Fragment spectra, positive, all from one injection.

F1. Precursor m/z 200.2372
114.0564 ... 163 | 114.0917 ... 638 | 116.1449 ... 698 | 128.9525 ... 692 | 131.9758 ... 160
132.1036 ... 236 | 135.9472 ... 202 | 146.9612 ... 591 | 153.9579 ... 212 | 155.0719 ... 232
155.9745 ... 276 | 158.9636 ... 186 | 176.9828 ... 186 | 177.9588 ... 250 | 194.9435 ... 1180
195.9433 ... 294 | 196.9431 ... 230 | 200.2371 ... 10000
Best ion formula, uncertain: C13H30N+. This scan alone may not settle the call. tR 1.3 min.

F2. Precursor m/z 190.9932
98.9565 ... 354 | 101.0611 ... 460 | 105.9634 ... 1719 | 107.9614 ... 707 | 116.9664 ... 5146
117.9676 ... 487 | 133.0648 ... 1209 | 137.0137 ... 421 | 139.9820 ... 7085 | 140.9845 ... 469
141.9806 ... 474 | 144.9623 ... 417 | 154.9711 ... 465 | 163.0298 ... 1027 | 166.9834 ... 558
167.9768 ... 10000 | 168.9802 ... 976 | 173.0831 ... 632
Likely inorganic or metal-containing ion. tR 1.3 min.

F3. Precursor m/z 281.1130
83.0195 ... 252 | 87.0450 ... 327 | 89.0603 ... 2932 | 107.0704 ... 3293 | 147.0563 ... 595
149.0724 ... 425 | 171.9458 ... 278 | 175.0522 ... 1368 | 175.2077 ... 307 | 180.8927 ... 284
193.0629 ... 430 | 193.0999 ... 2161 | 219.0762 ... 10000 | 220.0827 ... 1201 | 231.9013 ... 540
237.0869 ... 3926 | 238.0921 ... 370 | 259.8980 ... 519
Ranked ion formulas (unconfirmed): C13H17N2O5+ (71% of fragment height). Top candidate: [M+H]+ of C13H16N2O5. Under C13H17N2O5+: fragment formulas: 237.0869 C11H13N2O4+, 219.0762 C11H11N2O3+, 193.0999 C10H13N2O2+, 193.0629 C9H9N2O3+, 175.0522 C9H7N2O2+, 149.0724 C8H9N2O+, 147.0563 C8H7N2O+, 107.0704 C4H11O3+, 89.0603 C4H9O2+. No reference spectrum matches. tR 1.3 min.

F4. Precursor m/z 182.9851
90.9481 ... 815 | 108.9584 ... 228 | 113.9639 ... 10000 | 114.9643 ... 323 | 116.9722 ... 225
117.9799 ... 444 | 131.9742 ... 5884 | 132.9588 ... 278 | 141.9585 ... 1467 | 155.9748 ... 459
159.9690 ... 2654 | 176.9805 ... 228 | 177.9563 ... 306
Likely inorganic or metal-containing ion. tR 1.4 min.

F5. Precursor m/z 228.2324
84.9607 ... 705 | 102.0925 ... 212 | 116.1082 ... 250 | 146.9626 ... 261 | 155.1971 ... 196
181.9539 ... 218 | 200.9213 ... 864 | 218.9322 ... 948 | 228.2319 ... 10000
Likely inorganic or metal-containing ion. This scan alone may not settle the call. tR 1.4 min.

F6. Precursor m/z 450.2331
83.0504 ... 496 C5H7O+ | 111.0442 ... 1238 C6H7O2+ | 127.0770 ... 338 | 129.0563 ... 418 C6H9O3+ | 155.0702 ... 10000
156.0735 ... 1221 | 173.0808 ... 2474 C8H13O4+ | 217.1072 ... 1946 C10H17O5+ | 389.1801 ... 1074 C18H29O9+ (loss of C2H7NO) | 390.1892 ... 290
433.1493 ... 360 | 433.2064 ... 9365 C20H33O10+ (loss of NH3) | 434.2099 ... 2659 | 435.2194 ... 309
Likely 1,4,7,14,17,20-hexaoxacyclohexacosane-8,13,21,26-tetrone, O=C1CCCCC(=O)OCCOCCOC(=O)CCCCC(=O)OCCOCCO1 (C20H32O10, [M+NH4]+). Class: Carboxylic acids and derivatives. tR 1.4 min.
Structure candidates for C20H32O10 [M+NH4]+, most likely first: 0.74 1,4,7,14,17,20-hexaoxacyclohexacosane-8,13,21,26-tetrone, O=C1CCCCC(=O)OCCOCCOC(=O)CCCCC(=O)OCCOCCO1; 0.26 none of these

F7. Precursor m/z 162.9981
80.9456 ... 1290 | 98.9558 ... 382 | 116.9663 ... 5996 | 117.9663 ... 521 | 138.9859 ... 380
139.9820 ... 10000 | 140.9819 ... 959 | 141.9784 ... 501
Likely inorganic or metal-containing ion. tR 1.4 min.

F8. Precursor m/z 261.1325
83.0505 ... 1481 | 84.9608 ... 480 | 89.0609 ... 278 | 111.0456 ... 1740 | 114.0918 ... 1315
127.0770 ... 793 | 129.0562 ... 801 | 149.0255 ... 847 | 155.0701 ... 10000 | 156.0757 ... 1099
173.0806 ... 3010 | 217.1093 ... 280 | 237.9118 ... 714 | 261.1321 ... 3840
Probably not a sample metabolite as such: magnesium adduct ion, MgC12H19N3O2+. tR 1.4 min.

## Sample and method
Sample origin: Homo sapiens
Instrument: Q Exactive
Study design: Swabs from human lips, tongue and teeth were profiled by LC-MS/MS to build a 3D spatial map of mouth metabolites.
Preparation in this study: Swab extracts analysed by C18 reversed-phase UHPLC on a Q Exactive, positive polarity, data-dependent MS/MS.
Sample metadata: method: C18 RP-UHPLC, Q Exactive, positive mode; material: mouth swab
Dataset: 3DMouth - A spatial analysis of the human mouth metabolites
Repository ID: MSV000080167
